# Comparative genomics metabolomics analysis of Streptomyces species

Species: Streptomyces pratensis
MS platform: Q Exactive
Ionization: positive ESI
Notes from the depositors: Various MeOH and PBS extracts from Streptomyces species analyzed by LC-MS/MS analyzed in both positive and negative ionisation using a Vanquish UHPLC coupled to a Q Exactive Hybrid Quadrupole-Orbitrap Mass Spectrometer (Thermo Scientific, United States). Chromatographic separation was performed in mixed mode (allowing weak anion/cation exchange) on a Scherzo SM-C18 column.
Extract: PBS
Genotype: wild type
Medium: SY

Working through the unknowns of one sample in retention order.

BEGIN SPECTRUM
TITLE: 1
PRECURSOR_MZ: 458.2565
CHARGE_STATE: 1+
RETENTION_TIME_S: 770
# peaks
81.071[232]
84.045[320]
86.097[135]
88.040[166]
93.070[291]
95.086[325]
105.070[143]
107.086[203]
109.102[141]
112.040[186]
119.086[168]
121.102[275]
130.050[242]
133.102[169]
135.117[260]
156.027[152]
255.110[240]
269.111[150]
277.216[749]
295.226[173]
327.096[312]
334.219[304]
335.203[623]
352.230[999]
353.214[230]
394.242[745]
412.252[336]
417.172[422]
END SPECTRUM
Ion formula probably C23H40NO6S+.
Structure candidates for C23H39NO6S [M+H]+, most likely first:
  Clathrimide B, C=C1CCC2C(C)(C=CC(O)C(C)(C)O)CCCC2(C)C1CC(=O)NCCS(=O)(=O)O, p=14%
  other, p=86%
Annotated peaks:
  412.252 C22H38NO4S+ (loss of CH2O2)
  394.242 C22H36NO3S+ (loss of CH2O2 + H2O)
  352.230 C20H34NO2S+
  334.219 C20H32NOS+
  295.226 C18H31O3+
  277.216 C18H29O2+
  255.110 C12H17NO5+•
  135.117 C10H15+
  133.102 C10H13+
  130.050 C5H8NO3+
  121.102 C9H13+
  119.086 C9H11+
  112.040 C5H6NO2+
  109.102 C8H13+
  107.086 C8H11+
  105.070 C8H9+
  95.086 C7H11+
  93.070 C7H9+
  88.040 C3H6NO2+
  86.097 C5H12N+
  84.045 C4H6NO+
  81.071 C6H9+

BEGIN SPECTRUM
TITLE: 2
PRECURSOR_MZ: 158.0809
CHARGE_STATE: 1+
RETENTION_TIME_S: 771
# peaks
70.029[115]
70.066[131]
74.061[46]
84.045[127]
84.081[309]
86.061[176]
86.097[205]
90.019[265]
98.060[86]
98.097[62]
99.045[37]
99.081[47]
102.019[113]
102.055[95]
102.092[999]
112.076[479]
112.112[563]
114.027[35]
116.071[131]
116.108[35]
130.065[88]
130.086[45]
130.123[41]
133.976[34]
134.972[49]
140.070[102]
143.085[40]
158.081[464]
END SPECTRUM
Likely formula C7H11NO3 ([M+H]+, ion C7H12NO3+).
Annotated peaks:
  158.081 C7H12NO3+ (precursor)
  140.070 C7H10NO2+ (loss of H2O)
  130.086 C6H12NO2+ (loss of CO)
  116.071 C5H10NO2+ (loss of C2H2O)
  112.076 C6H10NO+ (loss of CH2O2)
  102.092 C5H12NO+ (loss of C2O2)
  102.055 C4H8NO2+ (loss of C3H4O)
  102.019 C3H4NO3+ (loss of C4H8)
  99.081 C6H11O+ (loss of CHNO2)
  98.060 C5H8NO+ (loss of C2H4O2)
  90.019 C2H4NO3+ (loss of C5H8)
  86.097 C5H12N+ (loss of C2O3)
  86.061 C4H8NO+ (loss of C3H4O2)
  84.081 C5H10N+ (loss of C2H2O3)
  84.045 C4H6NO+ (loss of C3H6O2)
  74.061 C3H8NO+ (loss of C4H4O2)
  70.066 C4H8N+ (loss of C3H4O3)
  70.029 C3H4NO+ (loss of C4H8O2)

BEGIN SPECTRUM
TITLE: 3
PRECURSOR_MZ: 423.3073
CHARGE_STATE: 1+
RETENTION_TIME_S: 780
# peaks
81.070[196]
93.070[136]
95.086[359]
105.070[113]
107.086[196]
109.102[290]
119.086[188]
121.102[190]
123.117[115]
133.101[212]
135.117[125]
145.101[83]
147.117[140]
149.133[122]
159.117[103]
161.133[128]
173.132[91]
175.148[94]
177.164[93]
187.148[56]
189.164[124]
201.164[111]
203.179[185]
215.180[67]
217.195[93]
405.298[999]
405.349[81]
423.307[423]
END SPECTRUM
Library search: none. Tentative formulas, best first: C23H44NaO5+ 0.46. Mass differences fit H2O to 405.298. Fragments with one fitting formula: 173.132 C13H17+, 161.133 C12H17+, 159.117 C12H15+, 149.133 C11H17+, 147.117 C11H15+, 145.101 C11H13+, 135.117 C10H15+, 133.101 C10H13+, 123.117 C9H15+, 121.102 C9H13+, 119.086 C9H11+, 109.102 C8H13+, 107.086 C8H11+, 105.070 C8H9+, 95.086 C7H11+, 93.070 C7H9+, 81.070 C6H9+.

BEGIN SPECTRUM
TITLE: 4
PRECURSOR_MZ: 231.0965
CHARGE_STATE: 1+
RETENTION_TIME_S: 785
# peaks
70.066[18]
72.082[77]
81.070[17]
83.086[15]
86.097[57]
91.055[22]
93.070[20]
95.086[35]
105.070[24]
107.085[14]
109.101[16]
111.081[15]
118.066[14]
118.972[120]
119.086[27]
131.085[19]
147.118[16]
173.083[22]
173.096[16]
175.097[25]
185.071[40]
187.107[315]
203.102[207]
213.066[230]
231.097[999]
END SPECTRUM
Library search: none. Formula: undetermined. Mass differences fit CO to 203.102, CO2 to 187.107. Fragments with one fitting formula: 119.086 C9H11+, 105.070 C8H9+, 93.070 C7H9+, 91.055 C7H7+, 86.097 C5H12N+, 70.066 C4H8N+.

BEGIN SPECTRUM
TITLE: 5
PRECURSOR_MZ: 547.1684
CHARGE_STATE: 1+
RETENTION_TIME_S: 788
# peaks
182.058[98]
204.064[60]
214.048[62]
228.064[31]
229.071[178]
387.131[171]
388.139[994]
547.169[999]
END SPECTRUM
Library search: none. Tentative formulas, best first: C27H28N2NaO9+ 0.19.

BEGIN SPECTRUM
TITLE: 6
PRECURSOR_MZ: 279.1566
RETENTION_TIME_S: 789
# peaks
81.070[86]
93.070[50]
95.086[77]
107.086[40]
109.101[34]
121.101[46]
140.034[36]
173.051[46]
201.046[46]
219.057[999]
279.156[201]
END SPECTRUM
Ion formula probably C14H24NaO4+. This spectrum alone may not be enough to confirm it.

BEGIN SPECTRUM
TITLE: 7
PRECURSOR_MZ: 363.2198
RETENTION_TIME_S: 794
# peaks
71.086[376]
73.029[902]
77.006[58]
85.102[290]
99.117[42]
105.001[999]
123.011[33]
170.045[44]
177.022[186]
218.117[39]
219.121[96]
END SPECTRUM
Ion formula probably C18H35O5S+.
Structure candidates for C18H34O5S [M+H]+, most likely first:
  CCCCCCCCCCCCOC(=O)CCS(=O)CCC(=O)O (in silico), p=17%
  other, p=83%
Annotated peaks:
  177.022 C6H9O4S+
  105.001 C3H5O2S+
  99.117 C7H15+
  85.102 C6H13+
  77.006 C2H5OS+
  73.029 C3H5O2+
  71.086 C5H11+

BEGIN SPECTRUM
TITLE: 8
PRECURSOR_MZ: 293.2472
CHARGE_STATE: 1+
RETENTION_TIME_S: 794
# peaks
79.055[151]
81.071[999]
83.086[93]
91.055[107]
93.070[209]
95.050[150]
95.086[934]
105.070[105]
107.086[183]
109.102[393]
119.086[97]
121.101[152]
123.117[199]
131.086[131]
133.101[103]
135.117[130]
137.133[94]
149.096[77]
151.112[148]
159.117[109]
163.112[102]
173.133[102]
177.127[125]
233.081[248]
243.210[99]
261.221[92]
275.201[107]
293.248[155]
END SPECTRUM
A weak lead: FA 18:3 methyl ester, C19H32O2, [M+H]+.
Annotated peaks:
  293.248 C19H33O2+ (precursor)
  261.221 C18H29O+ (loss of CH4O)
  177.127 C12H17O+
  163.112 C11H15O+
  159.117 C12H15+
  151.112 C10H15O+
  149.096 C10H13O+
  137.133 C10H17+
  135.117 C10H15+
  133.101 C10H13+
  131.086 C10H11+
  123.117 C9H15+
  121.101 C9H13+
  119.086 C9H11+
  109.102 C8H13+
  107.086 C8H11+
  105.070 C8H9+
  95.086 C7H11+
  95.050 C6H7O+
  93.070 C7H9+
  91.055 C7H7+
  83.086 C6H11+
  81.071 C6H9+
  79.055 C6H7+

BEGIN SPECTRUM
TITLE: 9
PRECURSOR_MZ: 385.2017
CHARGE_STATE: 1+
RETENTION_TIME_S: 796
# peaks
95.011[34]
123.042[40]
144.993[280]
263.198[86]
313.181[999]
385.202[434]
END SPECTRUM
Ion formula probably C18H34NaO5S+.
Structure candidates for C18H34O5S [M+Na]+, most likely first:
  CCCCCCCCCCCCOC(=O)CCS(=O)CCC(=O)O (in silico), p=13%
  other, p=87%
Annotated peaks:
  385.202 C18H34NaO5S+ (precursor)
  313.181 C15H30NaO3S+ (loss of C3H4O2)
  263.198 C15H28NaO2+
  144.993 C3H6NaO3S+
  123.042 C5H8NaO2+

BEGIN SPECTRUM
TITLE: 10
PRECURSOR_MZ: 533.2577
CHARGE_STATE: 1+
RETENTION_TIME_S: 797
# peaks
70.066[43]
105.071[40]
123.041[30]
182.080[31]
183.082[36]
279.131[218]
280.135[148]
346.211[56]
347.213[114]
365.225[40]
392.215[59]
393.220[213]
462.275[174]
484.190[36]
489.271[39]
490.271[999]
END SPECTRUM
Ion formula probably C24H38N4NaO8+. Another ion of the same compound would help confirm this. Some main peaks are unassigned, so the spectrum may be mixed.

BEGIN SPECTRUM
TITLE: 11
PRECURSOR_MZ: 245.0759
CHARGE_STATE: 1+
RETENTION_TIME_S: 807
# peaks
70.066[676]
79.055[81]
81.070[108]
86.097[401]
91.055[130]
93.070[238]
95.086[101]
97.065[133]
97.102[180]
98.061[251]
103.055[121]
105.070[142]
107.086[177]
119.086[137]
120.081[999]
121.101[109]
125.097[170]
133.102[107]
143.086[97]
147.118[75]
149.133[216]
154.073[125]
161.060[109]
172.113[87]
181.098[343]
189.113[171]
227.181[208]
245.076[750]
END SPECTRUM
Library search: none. Formula: undetermined. Fragments with one fitting formula: 143.086 C11H11+, 120.081 C8H10N+, 119.086 C9H11+, 105.070 C8H9+, 103.055 C8H7+, 98.061 C5H8NO+, 93.070 C7H9+, 91.055 C7H7+, 86.097 C5H12N+, 79.055 C6H7+.

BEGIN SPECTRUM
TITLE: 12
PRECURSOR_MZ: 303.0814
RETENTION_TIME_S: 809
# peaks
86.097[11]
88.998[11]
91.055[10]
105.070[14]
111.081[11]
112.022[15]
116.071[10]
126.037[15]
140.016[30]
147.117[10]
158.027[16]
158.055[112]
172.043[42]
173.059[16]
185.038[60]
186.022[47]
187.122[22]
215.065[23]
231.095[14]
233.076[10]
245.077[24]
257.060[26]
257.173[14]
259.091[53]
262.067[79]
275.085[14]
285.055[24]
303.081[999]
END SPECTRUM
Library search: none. Formula: undetermined. Mass differences fit CO2 to 259.091. Fragments with one fitting formula: 116.071 C5H10NO2+, 111.081 C7H11O+, 105.070 C8H9+, 91.055 C7H7+, 86.097 C5H12N+.

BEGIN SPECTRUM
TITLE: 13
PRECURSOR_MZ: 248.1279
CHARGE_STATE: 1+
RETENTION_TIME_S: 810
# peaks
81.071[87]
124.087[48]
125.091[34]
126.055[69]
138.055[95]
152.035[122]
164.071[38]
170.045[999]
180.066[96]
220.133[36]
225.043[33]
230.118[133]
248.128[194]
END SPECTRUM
Composition C14H18NO3+; not identified further. Some main peaks are unassigned, so the spectrum may be mixed.

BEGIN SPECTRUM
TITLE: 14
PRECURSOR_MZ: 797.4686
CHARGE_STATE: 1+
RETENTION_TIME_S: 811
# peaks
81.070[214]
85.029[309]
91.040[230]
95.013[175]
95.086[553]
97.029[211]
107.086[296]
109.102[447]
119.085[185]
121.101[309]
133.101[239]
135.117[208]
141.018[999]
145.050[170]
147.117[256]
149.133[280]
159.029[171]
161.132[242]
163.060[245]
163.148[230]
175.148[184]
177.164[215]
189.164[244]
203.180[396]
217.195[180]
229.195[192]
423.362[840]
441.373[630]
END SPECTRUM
[M+H]+ of C42H68O14; a weak lead is Soyasaponin III, CC1(C)CC(O)C2(C)CCC3(C)C(=CCC4C5(C)CCC(OC6OC(C(=O)O)C(O)C(O)C6OC6OC(CO)C(O)C(O)C6O)C(C)(CO)C5CCC43C)C2C1 or something close to it.
Structure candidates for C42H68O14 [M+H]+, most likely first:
  Soyasaponin III, CC1(C)CC(O)C2(C)CCC3(C)C(=CCC4C5(C)CCC(OC6OC(C(=O)O)C(O)C(O)C6OC6OC(CO)C(O)C(O)C6O)C(C)(CO)C5CCC43C)C2C1, p=29%
  other, p=71%
Annotated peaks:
  441.373 C30H49O2+
  423.362 C30H47O+
  229.195 C17H25+
  217.195 C16H25+
  203.180 C15H23+
  189.164 C14H21+
  177.164 C13H21+
  175.148 C13H19+
  163.148 C12H19+
  163.060 C6H11O5+
  161.132 C12H17+
  159.029 C6H7O5+
  149.133 C11H17+
  147.117 C11H15+
  145.050 C6H9O4+
  141.018 C6H5O4+
  135.117 C10H15+
  133.101 C10H13+
  121.101 C9H13+
  119.085 C9H11+
  109.102 C8H13+
  107.086 C8H11+
  97.029 C5H5O2+
  95.086 C7H11+
  95.013 C5H3O2+
  91.040 C3H7O3+
  85.029 C4H5O2+
  81.070 C6H9+

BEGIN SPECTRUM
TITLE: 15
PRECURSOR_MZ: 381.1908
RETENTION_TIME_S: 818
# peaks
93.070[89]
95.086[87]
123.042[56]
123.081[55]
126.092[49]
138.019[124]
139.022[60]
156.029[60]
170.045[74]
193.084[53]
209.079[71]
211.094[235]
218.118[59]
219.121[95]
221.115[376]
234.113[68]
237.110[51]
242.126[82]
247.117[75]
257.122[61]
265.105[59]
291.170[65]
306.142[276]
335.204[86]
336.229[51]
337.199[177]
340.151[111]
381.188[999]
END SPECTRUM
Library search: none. Formula: undetermined. Fragments with one fitting formula: 156.029 C6H6NO4+, 126.092 C7H12NO+, 123.081 C8H11O+, 95.086 C7H11+, 93.070 C7H9+.
